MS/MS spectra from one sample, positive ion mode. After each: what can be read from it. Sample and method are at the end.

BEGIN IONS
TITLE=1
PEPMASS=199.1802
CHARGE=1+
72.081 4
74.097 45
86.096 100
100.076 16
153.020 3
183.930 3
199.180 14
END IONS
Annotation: Ion formula C11H23N2O+; adduct and structure open. Class: Organic carbonic acids and derivatives. A better scan would help confirm this. RT = 3.6 min.
Assigned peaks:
- m/z 72.081 C4H10N+
- m/z 74.097 C4H12N+
- m/z 86.096 C5H12N+
- m/z 100.076 C5H10NO+ (loss of C6H13N)
- m/z 199.180 C11H23N2O+ precursor

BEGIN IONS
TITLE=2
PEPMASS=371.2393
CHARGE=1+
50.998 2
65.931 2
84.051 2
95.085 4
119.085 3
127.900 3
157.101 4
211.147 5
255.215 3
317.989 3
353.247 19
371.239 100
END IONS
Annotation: Small ions: 157.101 C12H13+, 119.085 C9H11+, 95.085 C7H11+. Formula: undetermined. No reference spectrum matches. RT = 3.7 min

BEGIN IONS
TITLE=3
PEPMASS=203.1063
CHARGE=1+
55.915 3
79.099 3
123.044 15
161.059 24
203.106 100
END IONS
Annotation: Ion C13H15O2+, likely [M+H]+ of C13H14O2; structure open. RT = 3.7 min.
Assigned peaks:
- m/z 123.044 C7H7O2+ (loss of C6H8)
- m/z 161.059 C10H9O2+ (loss of C3H6)
- m/z 203.106 C13H15O2+ precursor

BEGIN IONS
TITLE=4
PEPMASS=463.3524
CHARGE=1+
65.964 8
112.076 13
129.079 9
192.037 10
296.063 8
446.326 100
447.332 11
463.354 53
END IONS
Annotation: Tentative composition C27H47N2O4+. RT = 3.7 min.
Assigned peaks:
- m/z 112.076 C6H10NO+
- m/z 446.326 C27H44NO4+ (loss of NH3)
- m/z 463.354 C27H47N2O4+ precursor

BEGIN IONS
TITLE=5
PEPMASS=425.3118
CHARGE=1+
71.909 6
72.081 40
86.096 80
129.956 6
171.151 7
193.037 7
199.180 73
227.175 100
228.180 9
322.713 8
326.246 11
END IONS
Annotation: Tentative composition C22H41N4O4+. RT = 3.9 min.
Assigned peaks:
- m/z 72.081 C4H10N+
- m/z 86.096 C5H12N+
- m/z 199.180 C11H23N2O+
- m/z 227.175 C12H23N2O2+

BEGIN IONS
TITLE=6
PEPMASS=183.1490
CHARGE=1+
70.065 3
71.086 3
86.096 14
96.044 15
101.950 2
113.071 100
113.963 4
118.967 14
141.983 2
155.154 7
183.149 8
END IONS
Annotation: Ion C10H19N2O+, likely [M+H]+ of C10H18N2O; structure open. RT = 3.9 min.
Assigned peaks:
- m/z 86.096 C5H12N+ (loss of C5H7NO)
- m/z 96.044 C5H6NO+ (loss of C5H13N)
- m/z 113.071 C5H9N2O+ (loss of C5H10)
- m/z 155.154 C9H19N2+ (loss of CO)
- m/z 183.149 C10H19N2O+ precursor

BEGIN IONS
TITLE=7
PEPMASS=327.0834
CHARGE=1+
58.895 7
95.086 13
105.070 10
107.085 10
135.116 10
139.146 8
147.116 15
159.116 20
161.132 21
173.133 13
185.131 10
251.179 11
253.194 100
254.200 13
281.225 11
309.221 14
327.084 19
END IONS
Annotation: Small ions: 159.116 C12H15+, 107.085 C8H11+, 105.070 C8H9+, 95.086 C7H11+. Formula: undetermined. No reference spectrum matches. RT = 4.1 min

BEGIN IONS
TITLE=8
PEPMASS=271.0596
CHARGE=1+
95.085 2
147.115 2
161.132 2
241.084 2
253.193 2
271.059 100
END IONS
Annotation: Tentative composition C15H11O5+. A better scan would help confirm this. RT = 4.2 min

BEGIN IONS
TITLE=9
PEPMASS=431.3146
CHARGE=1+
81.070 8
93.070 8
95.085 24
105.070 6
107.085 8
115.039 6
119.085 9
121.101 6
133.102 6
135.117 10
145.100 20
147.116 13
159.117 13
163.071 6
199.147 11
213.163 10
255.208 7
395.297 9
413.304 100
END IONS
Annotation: Likely CC(CCCC(CO)C(=O)O)C1CCC2C3C(O)CC4CC(O)CCC4(C)C3CC(O)C12C or a close isomer (C27H46O6, [M+H-2H2O]+). Class: Steroids and steroid derivatives. RT = 5.0 min.
Assigned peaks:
- m/z 81.070 C6H9+
- m/z 93.070 C7H9+
- m/z 95.085 C7H11+
- m/z 105.070 C8H9+
- m/z 107.085 C8H11+
- m/z 115.039 C5H7O3+
- m/z 119.085 C9H11+
- m/z 121.101 C9H13+
- m/z 133.102 C10H13+
- m/z 135.117 C10H15+
- m/z 145.100 C11H13+
- m/z 147.116 C11H15+
- m/z 159.117 C12H15+
- m/z 213.163 C16H21+
- m/z 413.304 C27H41O3+ (loss of H2O)
Candidates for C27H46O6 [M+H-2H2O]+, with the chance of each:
- CC(CCCC(CO)C(=O)O)C1CCC2C3C(O)CC4CC(O)CCC4(C)C3CC(O)C12C (0.31)
- CC(CCC(O)C(C)C(=O)O)C1CCC2C3C(O)CC4CC(O)CCC4(C)C3CC(O)C12C (0.07)
- CC(CC(O)CC(C)C1CCC2C3C(O)CC4CC(O)CCC4(C)C3CC(O)C12C)C(=O)O (0.04)
- not listed (0.58)

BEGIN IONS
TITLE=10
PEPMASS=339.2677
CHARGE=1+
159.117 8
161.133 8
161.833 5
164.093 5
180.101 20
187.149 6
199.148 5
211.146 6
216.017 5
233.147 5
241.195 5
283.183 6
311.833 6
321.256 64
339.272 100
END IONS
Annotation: Small ions: 161.133 C12H17+, 159.117 C12H15+. Formula: undetermined. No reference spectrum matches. RT = 5.2 min

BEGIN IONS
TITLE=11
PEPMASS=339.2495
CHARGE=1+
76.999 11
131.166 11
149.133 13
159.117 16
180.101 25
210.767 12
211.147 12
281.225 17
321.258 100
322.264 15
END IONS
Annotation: Ion formula C18H36NaO4+; adduct and structure open. A better scan would help confirm this. RT = 5.2 min

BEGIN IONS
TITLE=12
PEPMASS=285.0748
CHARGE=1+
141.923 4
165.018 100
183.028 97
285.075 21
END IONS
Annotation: Ion C16H13O5+, likely [M+H]+ of C16H12O5; structure open. RT = 5.2 min.
Assigned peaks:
- m/z 165.018 C8H5O4+
- m/z 183.028 C8H7O5+
- m/z 285.075 C16H13O5+ precursor

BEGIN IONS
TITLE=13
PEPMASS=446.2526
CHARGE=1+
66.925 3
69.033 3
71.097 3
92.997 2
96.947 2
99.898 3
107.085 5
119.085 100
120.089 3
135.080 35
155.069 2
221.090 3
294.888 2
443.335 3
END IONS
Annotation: Ion C25H36NO6+, likely [M+NH4]+ of C25H32O6; structure open. RT = 5.6 min.
Assigned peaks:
- m/z 107.085 C8H11+
- m/z 119.085 C9H11+
- m/z 135.080 C9H11O+
Candidates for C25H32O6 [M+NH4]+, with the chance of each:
- Cc1ccc(C2OC(C(O)CO)C3OC(c4ccc(C)c(C)c4)OC(C)C3O2)cc1C (0.13)
- Cc1ccc(C2OC3COC(c4ccc(C(C)C)cc4)OC3C(C(O)CO)O2)cc1C (0.09)
- Cc1ccc(C2OCC3OC(c4ccc(C(C)C)cc4)OC(C(O)CO)C3O2)cc1C (0.05)
- not listed (0.73)

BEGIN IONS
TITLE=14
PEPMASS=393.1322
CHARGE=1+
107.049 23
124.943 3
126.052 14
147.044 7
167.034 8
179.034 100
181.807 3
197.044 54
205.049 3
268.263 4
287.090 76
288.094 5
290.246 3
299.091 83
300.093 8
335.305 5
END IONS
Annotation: Tentatively methylphelligrin A, COc1cc2c(c(O)c1Cc1ccccc1O)C(=O)CC(c1ccc(O)cc1)O2 or a related isomer (C23H20O6, [M+H]+). Class: Diarylheptanoids. RT = 5.6 min.
Assigned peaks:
- m/z 107.049 C7H7O+
- m/z 147.044 C9H7O2+
- m/z 167.034 C8H7O4+
- m/z 179.034 C9H7O4+
- m/z 197.044 C9H9O5+
- m/z 287.090 C16H15O5+
- m/z 299.091 C17H15O5+ (loss of C6H6O)
Candidates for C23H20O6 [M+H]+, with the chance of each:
- COc1cc(O)c(Cc2ccccc2O)c(O)c1C(=O)C=Cc1ccc(O)cc1 (0.17)
- methylphelligrin A, COc1cc2c(c(O)c1Cc1ccccc1O)C(=O)CC(c1ccc(O)cc1)O2 (0.14)
- Methylphelligrin B, COc1cc(O)c2c(c1Cc1ccccc1O)OC(c1ccc(O)cc1)CC2=O (0.11)
- COc1cc(O)c(Cc2ccccc2O)c2c1C(=O)CC(c1ccc(O)cc1)O2 (in silico) (0.10)
- not listed (0.48)

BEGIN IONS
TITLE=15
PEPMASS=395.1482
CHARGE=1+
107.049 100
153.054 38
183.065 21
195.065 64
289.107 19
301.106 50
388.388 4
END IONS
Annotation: Tentatively COc1cc(O)c(Cc2ccccc2O)c(O)c1C(=O)CCc1ccc(O)cc1 (C23H22O6, [M+H]+). Class: Diarylheptanoids. RT = 5.6 min.
Assigned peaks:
- m/z 107.049 C7H7O+
- m/z 153.054 C8H9O3+
- m/z 183.065 C9H11O4+
- m/z 195.065 C10H11O4+
- m/z 289.107 C16H17O5+
- m/z 301.106 C17H17O5+ (loss of C6H6O)
Candidates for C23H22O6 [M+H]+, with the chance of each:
- COc1cc(O)c(Cc2ccccc2O)c(O)c1C(=O)CCc1ccc(O)cc1 (0.58)
- not listed (0.42)

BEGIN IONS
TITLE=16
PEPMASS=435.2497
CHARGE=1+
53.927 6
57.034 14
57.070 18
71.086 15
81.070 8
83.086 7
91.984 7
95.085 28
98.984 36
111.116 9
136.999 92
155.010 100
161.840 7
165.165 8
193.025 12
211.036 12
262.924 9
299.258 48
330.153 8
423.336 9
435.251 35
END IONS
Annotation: Tentatively the lipid LPG 15:0 (C21H43O9P, [M+H-2H2O]+). RT = 6.0 min.
Assigned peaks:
- m/z 57.034 C3H5O+
- m/z 57.070 C4H9+
- m/z 71.086 C5H11+
- m/z 81.070 C6H9+
- m/z 83.086 C6H11+
- m/z 95.085 C7H11+
- m/z 98.984 H4O4P+
- m/z 111.116 C8H15+
- m/z 136.999 C3H6O4P+
- m/z 155.010 C3H8O5P+
- m/z 211.036 C6H12O6P+
- m/z 299.258 C18H35O3+
- m/z 435.251 C21H40O7P+ precursor

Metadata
Source: Rattus
MS platform: Q Exactive
Preparation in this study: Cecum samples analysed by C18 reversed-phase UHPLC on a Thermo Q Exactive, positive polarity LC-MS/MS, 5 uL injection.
Material: cecum
Method: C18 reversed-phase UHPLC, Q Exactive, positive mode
Title: SEED - Rat Cecum
